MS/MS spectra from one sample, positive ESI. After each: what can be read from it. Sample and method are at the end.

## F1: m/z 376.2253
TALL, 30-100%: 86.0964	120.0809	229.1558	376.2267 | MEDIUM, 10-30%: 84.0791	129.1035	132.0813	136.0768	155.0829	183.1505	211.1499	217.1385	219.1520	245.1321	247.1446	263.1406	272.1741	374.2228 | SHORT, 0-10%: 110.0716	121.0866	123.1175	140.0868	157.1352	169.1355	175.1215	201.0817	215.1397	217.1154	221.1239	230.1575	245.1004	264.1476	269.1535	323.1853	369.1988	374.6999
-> C20H30N3O4+; most likely C20H29N3O4 as [M+H]+. No structure assigned. This scan alone may not settle the call. Estimated probability 0.74. Retention 186 s.
Annotated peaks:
  376.2267: C20H30N3O4+ precursor
  269.1535: C18H21O2+
  263.1406: C14H19N2O3+
  247.1446: C14H19N2O2+
  245.1321: C19H17+
  229.1558: C11H21N2O3+
  215.1397: C10H19N2O3+
  211.1499: C16H19+
  183.1505: C10H19N2O+
  155.0829: C7H11N2O2+
  136.0768: C8H10NO+
  132.0813: C9H10N+
  129.1035: C6H13N2O+
  123.1175: C9H15+
  120.0809: C8H10N+
  110.0716: C5H8N3+
  86.0964: C5H12N+
Possible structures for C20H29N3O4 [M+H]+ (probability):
  0.10 Ile-Phe-Pro, CCC(C)C(N)C(=O)NC(Cc1ccccc1)C(=O)N1CCCC1C(=O)O
  0.10 Leu-Phe-Pro, CC(C)CC(N)C(=O)NC(Cc1ccccc1)C(=O)N1CCCC1C(=O)O
  0.07 Phe-Leu-Pro, CC(C)CC(NC(=O)C(N)Cc1ccccc1)C(=O)N1CCCC1C(=O)O
  0.06 Phe-Ile-Pro, CCC(C)C(NC(=O)C(N)Cc1ccccc1)C(=O)N1CCCC1C(=O)O
  0.05 Phe-Pro-Ile, CCC(C)C(NC(=O)C1CCCN1C(=O)C(N)Cc1ccccc1)C(=O)O
  0.62 not listed

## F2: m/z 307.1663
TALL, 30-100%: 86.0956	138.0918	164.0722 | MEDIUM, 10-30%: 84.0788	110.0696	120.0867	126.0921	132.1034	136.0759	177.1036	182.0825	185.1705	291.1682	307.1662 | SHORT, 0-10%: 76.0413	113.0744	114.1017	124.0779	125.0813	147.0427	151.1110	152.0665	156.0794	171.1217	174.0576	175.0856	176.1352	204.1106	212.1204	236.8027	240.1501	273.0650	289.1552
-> C16H23N2O4+; most likely C16H22N2O4 as [M+H]+. No structure assigned. Estimated probability 0.83. Retention 187 s.
Annotated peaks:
  307.1662: C16H23N2O4+ precursor
  289.1552: C16H21N2O3+ (loss of H2O)
  182.0825: C9H12NO3+
  177.1036: C10H13N2O+
  164.0722: C9H10NO2+
  151.1110: C10H15O+
  138.0918: C8H12NO+
  136.0759: C8H10NO+
  132.1034: C6H14NO2+
  126.0921: C7H12NO+
  86.0956: C5H12N+

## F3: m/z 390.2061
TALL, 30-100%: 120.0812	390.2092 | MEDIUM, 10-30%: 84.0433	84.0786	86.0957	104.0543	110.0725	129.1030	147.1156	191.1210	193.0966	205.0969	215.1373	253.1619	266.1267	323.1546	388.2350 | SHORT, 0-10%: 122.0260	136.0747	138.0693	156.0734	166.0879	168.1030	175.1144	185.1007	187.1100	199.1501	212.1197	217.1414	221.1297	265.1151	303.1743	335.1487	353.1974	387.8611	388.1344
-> Low-mass fragments fit 120.0812 C8H10N+, 86.0957 C5H12N+. Possible markers: 120.0812 (phenylalanine immonium), 86.0957 (leucine or isoleucine immonium). No confident formula. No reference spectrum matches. Retention 188 s.

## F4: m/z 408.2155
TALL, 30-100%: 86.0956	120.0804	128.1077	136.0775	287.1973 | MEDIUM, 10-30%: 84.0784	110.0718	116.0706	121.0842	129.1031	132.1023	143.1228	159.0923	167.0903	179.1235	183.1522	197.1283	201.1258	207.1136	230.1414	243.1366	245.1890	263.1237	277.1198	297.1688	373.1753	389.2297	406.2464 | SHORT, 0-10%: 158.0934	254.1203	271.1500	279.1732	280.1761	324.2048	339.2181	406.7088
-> Best ion formula, uncertain: C20H30N3O6+. Estimated probability 0.61. Retention 188 s.
Annotated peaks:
  373.1753: C20H25N2O5+ (loss of H2O + NH3)
  287.1973: C14H27N2O4+
  280.1761: C12H26NO6+
  277.1198: C14H17N2O4+
  263.1237: C10H19N2O6+
  243.1366: C14H17N3O+•
  230.1414: C14H18N2O+•
  207.1136: C11H15N2O2+
  201.1258: C12H15N3+•
  197.1283: C10H17N2O2+
  159.0923: C10H11N2+
  158.0934: C6H12N3O2+
  132.1023: C6H14NO2+
  129.1031: C6H13N2O+
  128.1077: C7H14NO+
  120.0804: C8H10N+
  116.0706: C5H10NO2+
  110.0718: C5H8N3+
  86.0956: C5H12N+

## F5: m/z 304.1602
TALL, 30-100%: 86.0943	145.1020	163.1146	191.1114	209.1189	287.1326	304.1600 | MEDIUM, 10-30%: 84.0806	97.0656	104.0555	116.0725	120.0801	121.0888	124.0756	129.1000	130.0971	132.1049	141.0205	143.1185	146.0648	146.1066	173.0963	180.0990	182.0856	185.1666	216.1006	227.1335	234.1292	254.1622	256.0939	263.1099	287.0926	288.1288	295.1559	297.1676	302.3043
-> Precursor loses NH3 to 287.1326. Low-mass fragments fit 145.1020 C11H13+, 130.0971 C5H12N3O+, 97.0656 C6H9O+, 84.0806 C5H10N+. Possible markers: 84.0806 (lysine or pipecolate immonium). No confident formula. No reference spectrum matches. Retention 190 s.

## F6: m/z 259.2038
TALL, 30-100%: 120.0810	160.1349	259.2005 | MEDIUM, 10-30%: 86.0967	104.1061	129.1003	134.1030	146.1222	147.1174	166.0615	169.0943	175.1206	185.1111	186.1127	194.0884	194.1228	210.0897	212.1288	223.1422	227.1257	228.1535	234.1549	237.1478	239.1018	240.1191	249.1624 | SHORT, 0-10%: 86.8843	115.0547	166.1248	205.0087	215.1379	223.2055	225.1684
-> Best ion formula, uncertain: C13H27N2O3+. This scan alone may not settle the call. Some main peaks are unassigned, so the spectrum may be mixed. Retention 191 s.

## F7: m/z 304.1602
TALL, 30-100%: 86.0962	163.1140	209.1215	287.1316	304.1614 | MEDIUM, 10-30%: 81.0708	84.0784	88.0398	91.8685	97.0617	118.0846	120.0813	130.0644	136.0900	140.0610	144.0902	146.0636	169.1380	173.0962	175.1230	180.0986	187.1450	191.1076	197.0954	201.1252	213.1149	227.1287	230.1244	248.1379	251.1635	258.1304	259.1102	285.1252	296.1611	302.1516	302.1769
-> Low-mass fragments fit 120.0813 C8H10N+, 88.0398 C3H6NO2+, 86.0962 C5H12N+, 81.0708 C6H9+. Possible markers: 120.0813 (phenylalanine immonium), 86.0962 (leucine or isoleucine immonium). No confident formula. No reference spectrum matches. Retention 192 s.

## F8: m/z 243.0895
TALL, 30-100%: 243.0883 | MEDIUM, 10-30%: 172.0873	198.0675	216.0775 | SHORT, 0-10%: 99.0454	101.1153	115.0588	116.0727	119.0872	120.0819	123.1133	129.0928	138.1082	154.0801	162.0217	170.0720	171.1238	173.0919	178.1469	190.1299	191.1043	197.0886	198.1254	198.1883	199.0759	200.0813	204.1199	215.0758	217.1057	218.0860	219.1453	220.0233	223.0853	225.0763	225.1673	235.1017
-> [M+H]+ of C12H10N4O2; best candidate, uncertain: lumichrome, Cc1cc2nc3[nH]c(=O)[nH]c(=O)c3nc2cc1C. Estimated probability 0.58. Retention 193 s.
Annotated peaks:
  243.0883: C12H11N4O2+ precursor
  225.0763: C12H9N4O+ (loss of H2O)
  216.0775: C11H10N3O2+ (loss of HCN)
  200.0813: C11H10N3O+ (loss of HNCO)
  198.0675: C11H8N3O+ (loss of CH3NO)
  172.0873: C10H10N3+ (loss of C2HNO2)
  170.0720: C10H8N3+ (loss of C2H3NO2)
  99.0454: C5H7O2+
Possible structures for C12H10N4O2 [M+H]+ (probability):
  0.58 lumichrome, Cc1cc2nc3[nH]c(=O)[nH]c(=O)c3nc2cc1C
  0.42 not listed

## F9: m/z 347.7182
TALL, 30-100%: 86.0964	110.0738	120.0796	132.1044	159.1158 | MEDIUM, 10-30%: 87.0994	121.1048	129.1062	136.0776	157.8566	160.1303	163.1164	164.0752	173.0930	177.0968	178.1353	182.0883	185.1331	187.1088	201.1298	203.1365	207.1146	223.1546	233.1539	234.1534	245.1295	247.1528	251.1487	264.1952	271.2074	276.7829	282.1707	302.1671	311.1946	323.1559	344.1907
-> Low-mass fragments fit 86.0964 C5H12N+. Possible markers: 86.0964 (leucine or isoleucine immonium). No confident formula. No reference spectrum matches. Retention 193 s.

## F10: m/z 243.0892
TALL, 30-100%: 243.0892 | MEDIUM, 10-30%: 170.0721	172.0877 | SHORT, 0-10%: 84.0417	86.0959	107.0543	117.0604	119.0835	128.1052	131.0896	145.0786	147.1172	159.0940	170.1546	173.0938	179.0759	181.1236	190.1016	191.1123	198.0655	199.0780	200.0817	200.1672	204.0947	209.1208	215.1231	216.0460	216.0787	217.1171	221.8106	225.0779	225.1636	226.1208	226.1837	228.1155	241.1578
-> [M+H]+ of C12H10N4O2; best candidate, uncertain: lumichrome, Cc1cc2nc3[nH]c(=O)[nH]c(=O)c3nc2cc1C. Retention 194 s.

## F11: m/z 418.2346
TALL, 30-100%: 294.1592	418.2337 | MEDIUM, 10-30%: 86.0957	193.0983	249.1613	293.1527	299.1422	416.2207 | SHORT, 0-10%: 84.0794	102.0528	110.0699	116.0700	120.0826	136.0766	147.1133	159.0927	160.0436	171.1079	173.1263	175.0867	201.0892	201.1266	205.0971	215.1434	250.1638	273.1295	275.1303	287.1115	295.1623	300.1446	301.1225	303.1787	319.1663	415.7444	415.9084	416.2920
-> Low-mass fragments fit 136.0766 C8H10NO+, 116.0700 C5H10NO2+, 86.0957 C5H12N+. Possible markers: 86.0957 (leucine or isoleucine immonium). Candidate ion formulas, none certain: C22H32N3O5+ 0.11. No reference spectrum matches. Retention 195 s.

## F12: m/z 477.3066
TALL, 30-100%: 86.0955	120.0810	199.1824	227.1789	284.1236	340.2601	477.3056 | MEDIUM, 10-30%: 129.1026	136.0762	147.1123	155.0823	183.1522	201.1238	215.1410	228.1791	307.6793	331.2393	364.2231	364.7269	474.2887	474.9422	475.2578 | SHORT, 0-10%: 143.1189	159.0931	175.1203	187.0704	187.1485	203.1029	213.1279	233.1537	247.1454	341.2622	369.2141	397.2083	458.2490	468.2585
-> Low-mass fragments fit 147.1123 C6H15N2O2+, 143.1189 C7H15N2O+, 120.0810 C8H10N+, 86.0955 C5H12N+. Possible markers: 120.0810 (phenylalanine immonium), 86.0955 (leucine or isoleucine immonium). No confident formula. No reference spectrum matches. Retention 196 s.

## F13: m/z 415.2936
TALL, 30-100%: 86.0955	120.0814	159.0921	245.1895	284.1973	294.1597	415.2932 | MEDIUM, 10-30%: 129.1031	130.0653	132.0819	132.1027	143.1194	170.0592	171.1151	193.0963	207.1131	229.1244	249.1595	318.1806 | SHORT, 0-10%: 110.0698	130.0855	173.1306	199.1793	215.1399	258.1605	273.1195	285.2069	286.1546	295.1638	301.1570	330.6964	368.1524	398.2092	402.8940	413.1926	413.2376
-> C20H39N4O5+; most likely C20H38N4O5 as [M+H]+. No structure assigned. This scan alone may not settle the call. Estimated probability 0.79. Retention 196 s.
Annotated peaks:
  415.2932: C20H39N4O5+ precursor
  284.1973: C14H26N3O3+
  273.1195: C10H17N4O5+
  245.1895: C17H25O+
  215.1399: C10H19N2O3+
  207.1131: C11H15N2O2+
  193.0963: C10H13N2O2+
  159.0921: C10H11N2+
  143.1194: C7H15N2O+
  132.1027: C6H14NO2+
  132.0819: C9H10N+
  130.0653: C9H8N+
  129.1031: C6H13N2O+
  120.0814: C8H10N+
  86.0955: C5H12N+

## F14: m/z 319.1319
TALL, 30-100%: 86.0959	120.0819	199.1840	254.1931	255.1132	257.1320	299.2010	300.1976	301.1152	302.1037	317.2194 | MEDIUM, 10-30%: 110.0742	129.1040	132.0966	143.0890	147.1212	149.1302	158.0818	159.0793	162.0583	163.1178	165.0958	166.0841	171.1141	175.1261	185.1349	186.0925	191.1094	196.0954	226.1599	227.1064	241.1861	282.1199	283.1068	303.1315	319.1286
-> Best ion formula, uncertain: C16H19N2O5+. This scan alone may not settle the call. Some main peaks are unassigned, so the spectrum may be mixed. Retention 199 s.

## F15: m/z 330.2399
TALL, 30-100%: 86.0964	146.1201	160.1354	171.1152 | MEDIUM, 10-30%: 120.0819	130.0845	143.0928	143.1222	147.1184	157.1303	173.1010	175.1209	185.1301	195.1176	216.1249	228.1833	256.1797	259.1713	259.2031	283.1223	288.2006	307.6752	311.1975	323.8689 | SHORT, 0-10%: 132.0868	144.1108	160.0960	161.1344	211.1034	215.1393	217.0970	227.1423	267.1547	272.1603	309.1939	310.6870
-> Best ion formula, uncertain: C16H32N3O4+. Retention 200 s.

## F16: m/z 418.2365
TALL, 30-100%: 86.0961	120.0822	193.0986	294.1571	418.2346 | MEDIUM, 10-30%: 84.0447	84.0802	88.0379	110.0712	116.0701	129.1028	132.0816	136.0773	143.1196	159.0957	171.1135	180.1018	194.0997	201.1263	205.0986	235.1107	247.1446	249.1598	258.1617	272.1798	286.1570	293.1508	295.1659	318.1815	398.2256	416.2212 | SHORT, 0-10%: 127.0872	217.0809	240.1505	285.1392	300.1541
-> Precursor loses C6H10O4 to 272.1798. Low-mass fragments fit 132.0816 C9H10N+, 120.0822 C8H10N+, 116.0701 C5H10NO2+, 86.0961 C5H12N+, 84.0802 C5H10N+, 84.0447 C4H6NO+. Possible markers: 120.0822 (phenylalanine immonium), 86.0961 (leucine or isoleucine immonium), 84.0802 (lysine or pipecolate immonium). No confident formula. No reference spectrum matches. Retention 201 s.

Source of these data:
Sample origin: Mus musculus
Instrument: maXis
Preparation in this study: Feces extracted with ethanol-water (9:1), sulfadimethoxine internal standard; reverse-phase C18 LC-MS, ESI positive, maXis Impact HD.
Run details: genotype: Cd8a knockout; health: NASH, obesity, CD8KO; material: feces; method: reverse phase C18, ESI positive, maXis Impact HD; extract: ethanol-water (9:1); antibiotics: none; strain: C57Bl/6; treatment: high-fat diet; time: 6 months
Data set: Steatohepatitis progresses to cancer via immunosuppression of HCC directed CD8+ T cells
